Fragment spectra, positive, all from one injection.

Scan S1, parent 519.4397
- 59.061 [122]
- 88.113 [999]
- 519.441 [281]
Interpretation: Composition C31H60NaO4+; not identified further. This ion alone may not settle the call. Much of the strong signal is not assigned to this ion. Eluted at 462 s.

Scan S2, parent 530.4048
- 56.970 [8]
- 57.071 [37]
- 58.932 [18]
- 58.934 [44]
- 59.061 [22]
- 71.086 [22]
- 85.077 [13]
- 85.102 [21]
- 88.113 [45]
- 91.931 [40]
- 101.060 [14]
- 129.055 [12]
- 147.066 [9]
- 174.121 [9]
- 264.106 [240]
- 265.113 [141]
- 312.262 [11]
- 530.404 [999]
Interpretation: Fragments with one fitting formula: 88.113 C5H14N+, 85.102 C6H13+, 85.077 C4H9N2+, 71.086 C5H11+, 59.061 C2H7N2+, 57.071 C4H9+. Eluted at 470 s.

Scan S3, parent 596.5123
- 57.071 [274] C4H9+
- 59.061 [346]
- 71.086 [294] C5H11+
- 81.071 [101] C6H9+
- 83.086 [66] C6H11+
- 85.102 [131] C6H13+
- 88.113 [84]
- 89.061 [999]
- 91.932 [334]
- 133.087 [455]
- 160.904 [67]
- 177.112 [103]
- 385.366 [83]
- 440.036 [85]
- 481.058 [86]
- 579.486 [605] C32H67O8+ loss of NH3
- 596.514 [113] precursor
Interpretation: Tentatively CCCCCCCCCCCCCCCCCCOCCOCCOCCOCCOCCOCCOCCO or a related isomer (C32H66O8, [M+NH4]+). Class: Organooxygen compounds. Estimated probability 0.59. Eluted at 465 s.
Chance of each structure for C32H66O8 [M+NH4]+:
0.59 CCCCCCCCCCCCCCCCCCOCCOCCOCCOCCOCCOCCOCCO
0.41 something else

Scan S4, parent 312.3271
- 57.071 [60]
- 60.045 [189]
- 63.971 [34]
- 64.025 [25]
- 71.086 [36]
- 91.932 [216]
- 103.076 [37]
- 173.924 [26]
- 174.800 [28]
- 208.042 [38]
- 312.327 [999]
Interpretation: Ion formula probably C20H42NO+. A better scan would help confirm this. Eluted at 464 s.

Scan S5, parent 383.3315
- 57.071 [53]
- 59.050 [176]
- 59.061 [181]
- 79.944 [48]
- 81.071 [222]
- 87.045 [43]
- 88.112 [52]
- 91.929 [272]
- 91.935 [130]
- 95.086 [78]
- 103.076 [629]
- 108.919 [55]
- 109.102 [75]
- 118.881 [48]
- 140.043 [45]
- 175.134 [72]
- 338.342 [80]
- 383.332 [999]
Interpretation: Ion formula probably C27H43O+. The call may need more than this one scan. Eluted at 458 s.

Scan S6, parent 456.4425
- 57.071 [101] C4H9+
- 59.061 [323]
- 71.086 [108] C5H11+
- 82.075 [50]
- 88.077 [107]
- 88.113 [118]
- 102.093 [51]
- 102.129 [45]
- 200.201 [502] C12H26NO+
- 218.133 [42]
- 283.264 [696] C18H35O2+ loss of C10H23NO
- 314.730 [62]
- 414.270 [311]
- 414.840 [58]
- 415.273 [221]
- 456.442 [999] precursor
Interpretation: Ion formula probably C28H58NO3+. Estimated probability 0.89. Eluted at 470 s.

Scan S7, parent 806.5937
- 59.061 [49]
- 86.097 [212] C5H12N+
- 91.930 [132]
- 125.000 [103] C2H6O4P+
- 184.074 [999]
- 788.586 [31]
Interpretation: Tentatively the lipid PC 35:1;O2 (C43H84NO10P, [M+H]+). Estimated probability 0.56. Eluted at 448 s.

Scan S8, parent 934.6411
- 83.050 [313] C5H7O+
- 107.050 [552] C7H7O+ hydroxybenzyl
- 149.060 [258] C9H9O2+
- 163.112 [999] C11H15O+
- 219.175 [688] C15H23O+ from *Cc1cc(C(C)(C)C)c(O)c(C(C)(C)C)c1
- 415.176 [896] C23H27O7+
- 471.239 [542]
- 472.242 [116]
- 527.302 [718] C31H43O7+
- 528.306 [142]
- 563.227 [174]
- 619.291 [137]
- 637.302 [251] C36H45O10+
- 675.354 [170]
- 693.364 [377] C40H53O10+
- 731.417 [221]
- 749.428 [400] C44H61O10+ loss of C12H27N
- 750.432 [153]
Interpretation: Likely CC(C)(C)c1cc(CCC(=O)OCC(CO)(COC(=O)CCc2cc(C(C)(C)C)c(O)c(C(C)(C)C)c2)COC(=O)CCc2cc(C(C)(C)C)c(O)c(C(C)(C)C)c2)cc(C(C)(C)C)c1O (C56H84O10, [M+NH4]+). Estimated probability 0.75. Eluted at 460 s.
Chance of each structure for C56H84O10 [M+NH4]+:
0.75 CC(C)(C)c1cc(CCC(=O)OCC(CO)(COC(=O)CCc2cc(C(C)(C)C)c(O)c(C(C)(C)C)c2)COC(=O)CCc2cc(C(C)(C)C)c(O)c(C(C)(C)C)c2)cc(C(C)(C)C)c1O
0.25 something else

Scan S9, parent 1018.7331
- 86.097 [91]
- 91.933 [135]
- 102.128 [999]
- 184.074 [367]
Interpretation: Fragments with one fitting formula: 102.128 C6H16N+, 86.097 C5H12N+. Eluted at 458 s.

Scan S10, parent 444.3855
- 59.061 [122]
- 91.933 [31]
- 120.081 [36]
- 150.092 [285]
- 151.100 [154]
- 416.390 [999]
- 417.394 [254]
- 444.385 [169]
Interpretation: Ranked ion formulas (unconfirmed): C29H50NO2+ (67% of fragment height). The first would be C29H49NO2 as [M+H]+. Assuming C29H50NO2+: fragments: 416.390 C28H50NO+, 150.092 C9H12NO+. Eluted at 447 s.

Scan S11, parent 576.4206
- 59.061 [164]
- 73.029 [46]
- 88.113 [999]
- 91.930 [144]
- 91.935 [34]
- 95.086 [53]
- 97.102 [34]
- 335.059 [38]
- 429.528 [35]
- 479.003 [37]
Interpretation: Fragments with one fitting formula: 95.086 C7H11+, 88.113 C5H14N+, 59.061 C2H7N2+. Eluted at 452 s.

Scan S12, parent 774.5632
- 59.061 [31]
- 73.029 [45] C3H5O2+
- 86.097 [219] C5H12N+
- 91.929 [261]
- 125.000 [124] C2H6O4P+
- 184.074 [999]
- 265.232 [36]
- 406.466 [31]
- 430.102 [32]
- 543.284 [38]
- 706.879 [31]
- 751.666 [39]
- 756.550 [135]
- 757.560 [46]
- 765.987 [32]
Interpretation: Probably PC 34:2;O, C42H80NO9P, as [M+H]+. Estimated probability 0.86. Eluted at 457 s.

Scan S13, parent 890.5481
- 86.097 [197] C5H12N+
- 91.934 [91]
- 125.000 [131]
- 184.074 [999]
- 890.536 [101]
Interpretation: Ion formula probably C47H82NNaO11P+. This ion alone may not settle the call. Estimated probability 0.53. Eluted at 465 s.

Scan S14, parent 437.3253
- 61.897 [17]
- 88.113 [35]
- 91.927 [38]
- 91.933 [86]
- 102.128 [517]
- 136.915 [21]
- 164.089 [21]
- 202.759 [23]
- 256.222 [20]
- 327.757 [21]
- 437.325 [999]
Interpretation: Fragments with one fitting formula: 102.128 C6H16N+, 88.113 C5H14N+. Eluted at 470 s.

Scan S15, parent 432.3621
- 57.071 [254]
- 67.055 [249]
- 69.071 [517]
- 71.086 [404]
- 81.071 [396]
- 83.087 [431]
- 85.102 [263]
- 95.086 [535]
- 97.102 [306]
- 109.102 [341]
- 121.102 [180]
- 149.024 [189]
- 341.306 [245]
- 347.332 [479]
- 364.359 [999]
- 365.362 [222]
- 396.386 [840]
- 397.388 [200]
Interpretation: Precursor loses HCl to 396.386. Fragments with one fitting formula: 109.102 C8H13+, 97.102 C7H13+, 95.086 C7H11+, 85.102 C6H13+, 83.087 C6H11+, 81.071 C6H9+, 71.086 C5H11+, 69.071 C5H9+, 67.055 C5H7+, 57.071 C4H9+. Eluted at 464 s.

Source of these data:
Organism or sample type: Homo sapiens
Instrument: Q-Exactive
Study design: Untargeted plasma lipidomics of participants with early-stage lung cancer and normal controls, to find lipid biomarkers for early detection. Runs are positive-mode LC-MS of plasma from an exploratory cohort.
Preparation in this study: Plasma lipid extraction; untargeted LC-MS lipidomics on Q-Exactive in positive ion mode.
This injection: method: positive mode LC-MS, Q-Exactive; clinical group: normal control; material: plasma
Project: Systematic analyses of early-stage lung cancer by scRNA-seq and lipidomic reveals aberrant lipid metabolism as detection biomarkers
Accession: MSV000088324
